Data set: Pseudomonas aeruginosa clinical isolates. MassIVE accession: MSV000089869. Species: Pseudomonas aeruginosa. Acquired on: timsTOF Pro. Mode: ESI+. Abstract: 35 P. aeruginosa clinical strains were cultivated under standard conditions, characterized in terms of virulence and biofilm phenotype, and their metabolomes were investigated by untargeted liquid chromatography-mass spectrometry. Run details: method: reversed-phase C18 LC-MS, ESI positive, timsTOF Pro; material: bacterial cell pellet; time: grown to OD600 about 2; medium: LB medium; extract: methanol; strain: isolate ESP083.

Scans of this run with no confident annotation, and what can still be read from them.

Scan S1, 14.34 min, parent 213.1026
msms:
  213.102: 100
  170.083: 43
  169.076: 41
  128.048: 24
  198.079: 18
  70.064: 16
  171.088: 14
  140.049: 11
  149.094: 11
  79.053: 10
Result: C13H13N2O+; most likely C13H12N2O as [M+H]+. No structure assigned.
Peak assignments: 70.064 C4H8N+ loss of C9H5NO | 140.049 C10H6N+ loss of C3H7NO | 169.076 C11H9N2+ loss of C2H4O | 170.083 C11H10N2+• | 198.079 C12H10N2O+• | 213.102 precursor
Ranked candidates for C13H12N2O [M+H]+: Harmine, COc1ccc2c(c1)[nH]c1c(C)nccc12: 0.39 | 6-Methoxyharman, COc1ccc2[nH]c3c(C)nccc3c2c1: 0.09 | 7-methoxy-1-methyl-2H-pyrido[3,4-b]indole, COc1ccc2c3cc[nH]c(C)c-3nc2c1: 0.04 | none of these: 0.48

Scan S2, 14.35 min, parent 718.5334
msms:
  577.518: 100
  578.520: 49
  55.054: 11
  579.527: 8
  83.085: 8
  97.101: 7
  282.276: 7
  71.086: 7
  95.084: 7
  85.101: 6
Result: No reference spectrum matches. No formula scored well. By mass alone: 97.101 C7H13+, 85.101 C6H13+, 83.085 C6H11+, 71.086 C5H11+, 55.054 C4H7+.

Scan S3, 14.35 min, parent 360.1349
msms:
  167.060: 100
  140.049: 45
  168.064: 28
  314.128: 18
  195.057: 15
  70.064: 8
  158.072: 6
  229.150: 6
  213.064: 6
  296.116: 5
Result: C21H18N3O3+; most likely C21H17N3O3 as [M+H]+. No structure assigned. A better scan would help confirm this.
Peak assignments: 70.064 C4H8N+ | 140.049 C10H6N+ | 158.072 C9H8N3+ | 167.060 C11H7N2+ loss of C10H11NO3 | 314.128 C20H16N3O+ loss of CH2O2
Ranked candidates for C21H17N3O3 [M+H]+: O=C(NC(Cc1ccccc1)C(=O)O)c1nccc2c1[nH]c1ccccc12: 0.06 | O=C(NC(Cc1ccccc1)C(=O)O)c1cc2c(cn1)[nH]c1ccccc12: 0.06 | none of these: 0.88

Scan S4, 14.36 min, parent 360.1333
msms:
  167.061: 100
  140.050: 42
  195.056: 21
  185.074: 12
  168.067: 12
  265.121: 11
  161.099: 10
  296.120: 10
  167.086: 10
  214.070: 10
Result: [M+H]+ of C21H17N3O3; best candidate, uncertain: O=C(NC(Cc1ccccc1)C(=O)O)c1nccc2c1[nH]c1ccccc12. A better scan would help confirm this.
Peak assignments: 140.050 C10H6N+ | 167.061 C11H7N2+ loss of C10H11NO3 | 167.086 C13H11+ loss of C8H7N3O3 | 265.121 C16H15N3O+•
Ranked candidates for C21H17N3O3 [M+H]+: O=C(NC(Cc1ccccc1)C(=O)O)c1nccc2c1[nH]c1ccccc12: 0.55 | O=C(NC(Cc1ccccc1)C(=O)O)c1cc2c(cn1)[nH]c1ccccc12: 0.05 | none of these: 0.40

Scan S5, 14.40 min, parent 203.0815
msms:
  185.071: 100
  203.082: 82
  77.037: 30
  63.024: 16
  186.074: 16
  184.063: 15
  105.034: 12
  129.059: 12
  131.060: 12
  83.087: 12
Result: C11H11N2O2+; most likely C11H10N2O2 as [M+H]+. No structure assigned.
Peak assignments: 105.034 C7H5O+ loss of C4H6N2O | 131.060 C8H7N2+ loss of C3H4O2 | 184.063 C11H8N2O+• | 185.071 C11H9N2O+ loss of H2O | 203.082 precursor
Ranked candidates for C11H10N2O2 [M+H]+: Vasicinone, O=c1c2ccccc2nc2n1CCC2O: 0.29 | none of these: 0.71

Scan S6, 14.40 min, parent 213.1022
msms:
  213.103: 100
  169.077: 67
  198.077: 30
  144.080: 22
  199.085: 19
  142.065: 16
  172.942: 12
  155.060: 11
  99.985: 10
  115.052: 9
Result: C13H13N2O+; most likely C13H12N2O as [M+H]+. No structure assigned. A better scan would help confirm this.
Peak assignments: 142.065 C10H8N+ loss of C3H5NO | 144.080 C10H10N+ loss of C3H3NO | 155.060 C10H7N2+ loss of C3H6O | 169.077 C11H9N2+ loss of C2H4O | 213.103 precursor
Ranked candidates for C13H12N2O [M+H]+: Harmine, COc1ccc2c(c1)[nH]c1c(C)nccc12: 0.31 | 6-Methoxyharman, COc1ccc2[nH]c3c(C)nccc3c2c1: 0.18 | 7-methoxy-1-methyl-2H-pyrido[3,4-b]indole, COc1ccc2c3cc[nH]c(C)c-3nc2c1: 0.14 | none of these: 0.37

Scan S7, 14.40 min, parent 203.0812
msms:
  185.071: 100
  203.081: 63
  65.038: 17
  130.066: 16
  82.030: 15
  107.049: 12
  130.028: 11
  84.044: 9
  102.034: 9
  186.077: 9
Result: Likely Vasicinone, O=c1c2ccccc2nc2n1CCC2O (C11H10N2O2, [M+H]+). A better scan would help confirm this.
Peak assignments: 65.038 C5H5+ loss of C6H6N2O2 | 84.044 C4H6NO+ loss of C7H5NO | 102.034 C7H4N+ loss of C4H7NO2 | 107.049 C7H7O+ loss of C4H4N2O | 185.071 C11H9N2O+ loss of H2O | 203.081 precursor
Ranked candidates for C11H10N2O2 [M+H]+: Vasicinone, O=c1c2ccccc2nc2n1CCC2O: 0.83 | none of these: 0.17

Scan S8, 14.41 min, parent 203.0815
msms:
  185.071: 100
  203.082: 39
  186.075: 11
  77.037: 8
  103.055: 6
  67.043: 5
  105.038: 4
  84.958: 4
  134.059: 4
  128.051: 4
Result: Likely Vasicinone, O=c1c2ccccc2nc2n1CCC2O (C11H10N2O2, [M+H]+). A better scan would help confirm this.
Peak assignments: 103.055 C8H7+ loss of C3H4N2O2 | 185.071 C11H9N2O+ loss of H2O | 203.082 precursor
Ranked candidates for C11H10N2O2 [M+H]+: Vasicinone, O=c1c2ccccc2nc2n1CCC2O: 0.81 | none of these: 0.19

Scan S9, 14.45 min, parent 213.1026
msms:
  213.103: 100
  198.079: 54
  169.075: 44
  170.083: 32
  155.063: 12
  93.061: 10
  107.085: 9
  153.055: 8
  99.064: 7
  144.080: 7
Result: C13H13N2O+; most likely C13H12N2O as [M+H]+. No structure assigned. A better scan would help confirm this.
Peak assignments: 144.080 C10H10N+ loss of C3H3NO | 169.075 C11H9N2+ loss of C2H4O | 198.079 C12H10N2O+• | 213.103 precursor
Ranked candidates for C13H12N2O [M+H]+: Harmine, COc1ccc2c(c1)[nH]c1c(C)nccc12: 0.35 | 6-Methoxyharman, COc1ccc2[nH]c3c(C)nccc3c2c1: 0.08 | none of these: 0.57

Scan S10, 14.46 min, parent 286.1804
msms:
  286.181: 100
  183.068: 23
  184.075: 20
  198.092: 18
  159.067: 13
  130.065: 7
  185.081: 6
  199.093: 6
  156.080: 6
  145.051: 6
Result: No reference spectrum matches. No formula scored well. By mass alone: 156.080 C11H10N+, 130.065 C9H8N+. Commonly read as 130.065 (indole methylene), though other structures fit.

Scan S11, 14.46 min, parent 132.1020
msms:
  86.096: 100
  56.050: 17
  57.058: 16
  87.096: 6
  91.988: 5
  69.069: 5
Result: Tentatively Isoleucine, CCC(C)C(N)C(=O)O or a related isomer (C6H13NO2, [M+H]+).
Peak assignments: 56.050 C3H6N+ loss of C3H8O2 | 86.096 C5H12N+ loss of CH2O2
Ranked candidates for C6H13NO2 [M+H]+: Isoleucine, CCC(C)C(N)C(=O)O: 0.55 | none of these: 0.45

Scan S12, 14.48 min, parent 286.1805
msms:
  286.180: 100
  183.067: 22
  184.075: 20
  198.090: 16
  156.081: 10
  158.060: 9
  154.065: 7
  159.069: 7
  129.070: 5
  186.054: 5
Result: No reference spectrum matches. No formula scored well. By mass alone: 156.081 C11H10N+, 129.070 C10H9+.

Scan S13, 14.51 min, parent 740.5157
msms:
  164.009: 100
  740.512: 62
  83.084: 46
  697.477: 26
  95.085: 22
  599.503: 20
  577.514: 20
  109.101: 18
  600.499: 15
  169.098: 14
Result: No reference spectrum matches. No formula scored well. By mass alone: 169.098 C8H13N2O2+, 109.101 C8H13+.

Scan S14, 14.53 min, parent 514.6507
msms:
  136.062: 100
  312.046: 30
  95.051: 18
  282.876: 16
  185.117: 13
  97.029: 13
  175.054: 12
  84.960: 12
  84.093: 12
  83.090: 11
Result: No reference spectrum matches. No formula scored well. By mass alone: 136.062 C5H6N5+, 97.029 C5H5O2+. Commonly read as 136.062 (protonated adenine), though other structures fit.

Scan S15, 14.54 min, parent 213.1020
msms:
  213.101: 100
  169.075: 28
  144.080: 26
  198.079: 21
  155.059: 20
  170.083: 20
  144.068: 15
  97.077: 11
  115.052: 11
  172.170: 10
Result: Composition C13H13N2O+; not identified further. A better scan would help confirm this.

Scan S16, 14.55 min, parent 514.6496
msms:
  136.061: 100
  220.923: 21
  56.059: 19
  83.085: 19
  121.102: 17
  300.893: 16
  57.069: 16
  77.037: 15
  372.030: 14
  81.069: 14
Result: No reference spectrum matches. No formula scored well. By mass alone: 121.102 C9H13+, 83.085 C6H11+.

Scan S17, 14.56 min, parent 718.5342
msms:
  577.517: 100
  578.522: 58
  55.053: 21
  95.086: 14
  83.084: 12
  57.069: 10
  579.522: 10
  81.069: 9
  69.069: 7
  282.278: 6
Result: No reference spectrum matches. No formula scored well. Neutral losses: C2H8NO4P to 577.517.

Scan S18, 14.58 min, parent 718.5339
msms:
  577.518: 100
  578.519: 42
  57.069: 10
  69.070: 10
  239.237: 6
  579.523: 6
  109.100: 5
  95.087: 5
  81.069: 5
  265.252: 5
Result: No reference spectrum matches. No formula scored well. By mass alone: 69.070 C5H9+, 57.069 C4H9+.

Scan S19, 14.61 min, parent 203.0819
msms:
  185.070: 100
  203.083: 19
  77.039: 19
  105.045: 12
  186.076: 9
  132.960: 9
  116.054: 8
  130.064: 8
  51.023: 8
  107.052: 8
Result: Composition C11H11N2O2+; not identified further. A better scan would help confirm this.

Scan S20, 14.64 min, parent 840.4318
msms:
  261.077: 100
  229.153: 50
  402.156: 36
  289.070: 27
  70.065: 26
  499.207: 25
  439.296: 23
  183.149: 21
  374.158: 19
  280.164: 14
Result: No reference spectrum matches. No formula scored well. By mass alone: 70.065 C4H8N+. Commonly read as 70.065 (proline immonium), though other structures fit.

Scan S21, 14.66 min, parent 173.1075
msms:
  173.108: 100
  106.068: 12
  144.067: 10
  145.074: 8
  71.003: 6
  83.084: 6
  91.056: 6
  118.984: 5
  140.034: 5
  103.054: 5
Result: Ion formula probably C11H13N2+.

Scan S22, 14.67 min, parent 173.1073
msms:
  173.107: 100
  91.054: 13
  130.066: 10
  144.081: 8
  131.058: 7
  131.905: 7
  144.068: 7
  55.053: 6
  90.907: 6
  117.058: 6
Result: Composition C11H13N2+; not identified further.

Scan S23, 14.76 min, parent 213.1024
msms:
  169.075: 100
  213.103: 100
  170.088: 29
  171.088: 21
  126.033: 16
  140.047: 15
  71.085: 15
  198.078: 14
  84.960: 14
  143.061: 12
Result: Tentatively Harmine, COc1ccc2c(c1)[nH]c1c(C)nccc12 or a related isomer (C13H12N2O, [M+H]+).
Peak assignments: 169.075 C11H9N2+ loss of C2H4O | 198.078 C12H10N2O+• | 213.103 precursor
Ranked candidates for C13H12N2O [M+H]+: Harmine, COc1ccc2c(c1)[nH]c1c(C)nccc12: 0.39 | 6-Methoxyharman, COc1ccc2[nH]c3c(C)nccc3c2c1: 0.11 | none of these: 0.50

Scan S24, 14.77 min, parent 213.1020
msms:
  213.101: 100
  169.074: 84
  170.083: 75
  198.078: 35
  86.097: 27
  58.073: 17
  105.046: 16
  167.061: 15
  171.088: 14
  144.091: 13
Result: Composition C13H13N2O+; not identified further. A better scan would help confirm this.

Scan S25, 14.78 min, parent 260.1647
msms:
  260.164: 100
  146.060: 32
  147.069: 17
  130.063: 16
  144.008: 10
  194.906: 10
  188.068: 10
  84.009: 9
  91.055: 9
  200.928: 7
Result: [M+H]+ of C16H21NO2; best candidate, uncertain: 2-heptyl-3-hydroxy-4(1H)-Quinolone, CCCCCCCc1nc2ccccc2c(O)c1O.

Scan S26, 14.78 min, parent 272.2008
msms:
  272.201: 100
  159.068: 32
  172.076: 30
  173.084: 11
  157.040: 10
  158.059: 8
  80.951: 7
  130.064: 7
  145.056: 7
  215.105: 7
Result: [M+H]+ of C18H25NO; best candidate, uncertain: 2-Nonylquinolin-4(1h)-One, CCCCCCCCCc1cc(=O)c2ccccc2[nH]1. Class: Quinolines and derivatives.
Peak assignments: 159.068 C10H9NO+• | 172.076 C11H10NO+ loss of C7H16 | 173.084 C11H11NO+• | 272.201 precursor
Ranked candidates for C18H25NO [M+H]+: 2-Nonylquinolin-4(1h)-One, CCCCCCCCCc1cc(=O)c2ccccc2[nH]1: 0.69 | none of these: 0.31

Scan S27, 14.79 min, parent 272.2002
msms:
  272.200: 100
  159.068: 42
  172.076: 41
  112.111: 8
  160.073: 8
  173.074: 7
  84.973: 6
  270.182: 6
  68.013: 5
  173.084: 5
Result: C18H26NO+; most likely C18H25NO as [M+H]+. No structure assigned. A better scan would help confirm this.
Peak assignments: 68.013 C3H2NO+ | 159.068 C10H9NO+• | 172.076 C11H10NO+ loss of C7H16 | 173.084 C11H11NO+• | 272.200 precursor
Ranked candidates for C18H25NO [M+H]+: 2-Nonylquinolin-4(1h)-One, CCCCCCCCCc1cc(=O)c2ccccc2[nH]1: 0.18 | none of these: 0.82

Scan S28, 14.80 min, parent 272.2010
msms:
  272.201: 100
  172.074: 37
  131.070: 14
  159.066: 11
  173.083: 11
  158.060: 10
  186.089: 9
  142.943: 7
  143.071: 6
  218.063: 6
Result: C18H26NO+; most likely C18H25NO as [M+H]+. No structure assigned.

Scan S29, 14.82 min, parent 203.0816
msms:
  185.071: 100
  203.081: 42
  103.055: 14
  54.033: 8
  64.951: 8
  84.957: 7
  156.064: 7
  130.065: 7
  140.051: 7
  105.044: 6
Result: [M+H]+ of C11H10N2O2; best candidate, uncertain: Vasicinone, O=c1c2ccccc2nc2n1CCC2O. A better scan would help confirm this.
Peak assignments: 54.033 C3H4N+ loss of C8H7NO2 | 105.044 C6H5N2+ loss of C5H6O2 | 130.065 C9H8N+ loss of C2H3NO2 | 185.071 C11H9N2O+ loss of H2O | 203.081 precursor
Ranked candidates for C11H10N2O2 [M+H]+: Vasicinone, O=c1c2ccccc2nc2n1CCC2O: 0.57 | none of these: 0.43

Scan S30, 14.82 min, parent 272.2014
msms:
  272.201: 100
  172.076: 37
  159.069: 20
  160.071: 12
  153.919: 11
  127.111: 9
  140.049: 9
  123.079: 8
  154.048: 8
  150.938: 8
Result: Tentatively 2-Nonylquinolin-4(1h)-One, CCCCCCCCCc1cc(=O)c2ccccc2[nH]1 or a related isomer (C18H25NO, [M+H]+).
Peak assignments: 127.111 C8H15O+ loss of C10H11N | 140.049 C10H6N+ loss of C8H20O | 159.069 C10H9NO+• | 172.076 C11H10NO+ loss of C7H16 | 272.201 precursor
Ranked candidates for C18H25NO [M+H]+: 2-Nonylquinolin-4(1h)-One, CCCCCCCCCc1cc(=O)c2ccccc2[nH]1: 0.36 | none of these: 0.64

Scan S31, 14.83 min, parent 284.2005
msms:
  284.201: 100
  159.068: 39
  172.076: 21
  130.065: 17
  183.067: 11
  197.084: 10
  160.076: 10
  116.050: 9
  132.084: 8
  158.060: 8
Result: C19H26NO+; most likely C19H25NO as [M+H]+. No structure assigned.
Peak assignments: 116.050 C8H6N+ loss of C11H20O | 130.065 C9H8N+ loss of C10H18O | 158.060 C10H8NO+ loss of C9H18 | 159.068 C10H9NO+• | 160.076 C10H10NO+ loss of C9H16 | 172.076 C11H10NO+ loss of C8H16 | 284.201 precursor

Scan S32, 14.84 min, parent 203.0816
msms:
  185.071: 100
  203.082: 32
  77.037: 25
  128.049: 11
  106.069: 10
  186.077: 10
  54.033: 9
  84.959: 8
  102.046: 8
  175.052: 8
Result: [M+H]+ of C11H10N2O2; best candidate, uncertain: Vasicinone, O=c1c2ccccc2nc2n1CCC2O.
Peak assignments: 128.049 C9H6N+ loss of C2H5NO2 | 185.071 C11H9N2O+ loss of H2O | 203.082 precursor
Ranked candidates for C11H10N2O2 [M+H]+: Vasicinone, O=c1c2ccccc2nc2n1CCC2O: 0.58 | none of these: 0.42

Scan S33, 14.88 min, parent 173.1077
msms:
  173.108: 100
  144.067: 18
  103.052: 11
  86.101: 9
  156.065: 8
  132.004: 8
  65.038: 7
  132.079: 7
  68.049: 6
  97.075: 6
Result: Ion formula probably C11H13N2+.

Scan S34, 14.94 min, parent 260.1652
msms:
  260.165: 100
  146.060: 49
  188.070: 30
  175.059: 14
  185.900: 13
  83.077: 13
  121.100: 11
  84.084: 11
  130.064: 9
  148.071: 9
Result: Ion formula probably C16H22NO2+.
